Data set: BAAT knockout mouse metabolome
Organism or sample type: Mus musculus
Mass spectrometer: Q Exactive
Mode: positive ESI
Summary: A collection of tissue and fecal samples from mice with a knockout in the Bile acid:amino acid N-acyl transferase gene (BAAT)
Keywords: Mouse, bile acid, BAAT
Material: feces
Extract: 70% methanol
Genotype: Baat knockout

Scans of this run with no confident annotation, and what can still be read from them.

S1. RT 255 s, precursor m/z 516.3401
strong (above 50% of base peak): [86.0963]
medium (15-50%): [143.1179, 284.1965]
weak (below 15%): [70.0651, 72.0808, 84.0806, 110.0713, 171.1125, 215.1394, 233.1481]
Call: C24H46N5O7+; most likely C24H45N5O7 as [M+H]+. No structure assigned. This scan alone may not settle the call.

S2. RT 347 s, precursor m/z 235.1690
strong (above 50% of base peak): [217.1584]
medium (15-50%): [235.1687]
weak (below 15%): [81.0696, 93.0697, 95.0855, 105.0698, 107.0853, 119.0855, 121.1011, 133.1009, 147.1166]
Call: Losses from the precursor: H2O to 217.1584. Tentatively Valerenic acid, CC(=CC1CCC(C)C2CCC(C)=C12)C(=O)O or a related isomer (C15H22O2, [M+H]+).
Ranked candidates for C15H22O2 [M+H]+: 0.32 Valerenic acid, CC(=CC1CCC(C)C2CCC(C)=C12)C(=O)O; 0.68 none of these

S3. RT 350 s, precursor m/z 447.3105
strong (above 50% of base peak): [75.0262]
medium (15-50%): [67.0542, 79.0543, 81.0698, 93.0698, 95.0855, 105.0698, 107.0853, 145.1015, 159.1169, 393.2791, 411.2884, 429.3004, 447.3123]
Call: Losses from the precursor: H2O to 429.3004, 2 H2O to 411.2884, 3 H2O to 393.2791. Best ion formula, uncertain: C27H43O5+.

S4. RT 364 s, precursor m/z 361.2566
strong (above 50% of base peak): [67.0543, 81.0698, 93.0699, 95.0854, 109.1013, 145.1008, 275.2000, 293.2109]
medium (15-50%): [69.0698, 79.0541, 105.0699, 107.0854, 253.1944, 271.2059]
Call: Fragments with one fitting formula: 109.1013 C8H13+, 95.0854 C7H11+, 93.0699 C7H9+, 81.0698 C6H9+, 67.0543 C5H7+. No confident formula. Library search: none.

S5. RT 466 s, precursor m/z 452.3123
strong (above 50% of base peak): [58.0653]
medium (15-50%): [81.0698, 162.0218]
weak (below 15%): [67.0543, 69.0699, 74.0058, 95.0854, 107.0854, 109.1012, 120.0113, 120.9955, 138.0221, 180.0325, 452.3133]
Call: Likely the lipid LPE O-17:1 (C22H46NO6P, [M+H]+). This scan alone may not settle the call.
